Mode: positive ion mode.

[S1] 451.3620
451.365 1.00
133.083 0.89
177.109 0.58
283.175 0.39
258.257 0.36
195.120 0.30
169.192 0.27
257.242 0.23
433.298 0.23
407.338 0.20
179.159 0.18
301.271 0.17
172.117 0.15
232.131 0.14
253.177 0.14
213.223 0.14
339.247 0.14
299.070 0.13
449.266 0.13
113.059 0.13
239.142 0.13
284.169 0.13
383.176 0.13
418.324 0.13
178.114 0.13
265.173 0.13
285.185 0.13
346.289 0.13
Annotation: Likely formula C24H50O7 ([M+H]+, ion C24H51O7+). Much of the strong signal is not assigned to this ion. Retention time: 6.7 min.

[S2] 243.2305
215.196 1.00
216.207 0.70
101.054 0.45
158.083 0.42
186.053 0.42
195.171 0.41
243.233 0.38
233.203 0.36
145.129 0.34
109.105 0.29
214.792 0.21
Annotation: Ion formula probably C15H31O2+. A better scan would help confirm this. Much of the strong signal is not assigned to this ion. Retention time: 7.9 min.

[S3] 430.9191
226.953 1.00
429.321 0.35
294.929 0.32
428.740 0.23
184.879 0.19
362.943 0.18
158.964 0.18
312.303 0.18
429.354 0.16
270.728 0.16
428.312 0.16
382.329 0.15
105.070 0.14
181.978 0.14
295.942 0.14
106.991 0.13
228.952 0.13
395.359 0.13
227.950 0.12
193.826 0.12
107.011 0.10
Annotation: Reads as inorganic or metal-containing ion. Retention time: 8.8 min.

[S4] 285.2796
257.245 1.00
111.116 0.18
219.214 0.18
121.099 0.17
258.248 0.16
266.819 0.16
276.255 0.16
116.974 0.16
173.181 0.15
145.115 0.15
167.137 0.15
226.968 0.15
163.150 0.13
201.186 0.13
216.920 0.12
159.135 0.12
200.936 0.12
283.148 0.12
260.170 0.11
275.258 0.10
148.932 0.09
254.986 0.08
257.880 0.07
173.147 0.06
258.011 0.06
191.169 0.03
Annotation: Tentatively ethyl hexadecanoate, CCCCCCCCCCCCCCCC(=O)OCC or a related isomer (C18H36O2, [M+H]+). Much of the strong signal is not assigned to this ion. Retention time: 8.9 min.

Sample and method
Organism: Homo sapiens
Instrument: maXis
Material: skin swab
Clinical group: healthy
Method: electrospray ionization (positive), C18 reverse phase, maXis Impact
Extract: ethanol-water (1:1)
Project: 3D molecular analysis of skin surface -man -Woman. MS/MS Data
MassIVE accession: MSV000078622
